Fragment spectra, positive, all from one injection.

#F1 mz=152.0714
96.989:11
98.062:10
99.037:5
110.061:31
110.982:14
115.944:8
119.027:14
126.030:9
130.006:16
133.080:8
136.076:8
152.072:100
C8H10NO2+; most likely C8H9NO2 as [M+H]+. No structure assigned. It comes off at 10.9 min.

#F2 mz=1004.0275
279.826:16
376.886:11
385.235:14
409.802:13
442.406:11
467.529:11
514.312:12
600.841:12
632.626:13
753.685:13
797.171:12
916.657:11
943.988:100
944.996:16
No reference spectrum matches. No confident formula. It comes off at 11.0 min.

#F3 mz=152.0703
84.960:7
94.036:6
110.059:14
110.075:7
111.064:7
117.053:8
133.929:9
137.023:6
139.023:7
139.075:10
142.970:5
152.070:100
C8H10NO2+; most likely C8H9NO2 as [M+H]+. No structure assigned. It comes off at 11.6 min.

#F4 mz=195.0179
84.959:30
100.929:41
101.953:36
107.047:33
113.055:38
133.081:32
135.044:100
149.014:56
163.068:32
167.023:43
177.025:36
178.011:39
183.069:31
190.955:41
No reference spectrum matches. No confident formula. Precursor loses CO to 167.023. It comes off at 12.4 min.

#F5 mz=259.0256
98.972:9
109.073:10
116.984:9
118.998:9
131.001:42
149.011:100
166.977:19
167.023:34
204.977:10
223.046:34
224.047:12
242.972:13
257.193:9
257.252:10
Reads as metal adduct ion. Estimated probability 0.63. It comes off at 12.4 min.

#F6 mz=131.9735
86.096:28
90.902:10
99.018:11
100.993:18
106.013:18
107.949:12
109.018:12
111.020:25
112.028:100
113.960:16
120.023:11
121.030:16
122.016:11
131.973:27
Reads as inorganic or metal-containing ion. A better scan would help confirm this. Estimated probability 0.74. It comes off at 12.8 min.

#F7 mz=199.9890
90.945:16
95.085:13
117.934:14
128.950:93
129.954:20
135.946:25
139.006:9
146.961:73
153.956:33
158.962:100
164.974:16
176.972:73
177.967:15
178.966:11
Reads as inorganic or metal-containing ion. A better scan would help confirm this. Estimated probability 0.78. It comes off at 13.0 min.

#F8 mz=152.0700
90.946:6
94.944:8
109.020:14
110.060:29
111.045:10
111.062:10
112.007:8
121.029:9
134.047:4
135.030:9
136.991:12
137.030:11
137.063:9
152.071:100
Ion formula probably C8H10NO2+. It comes off at 13.0 min.

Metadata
Mass spectrometer: maXis 4G
Run type: blank
Dataset: AMG Bloom Attack
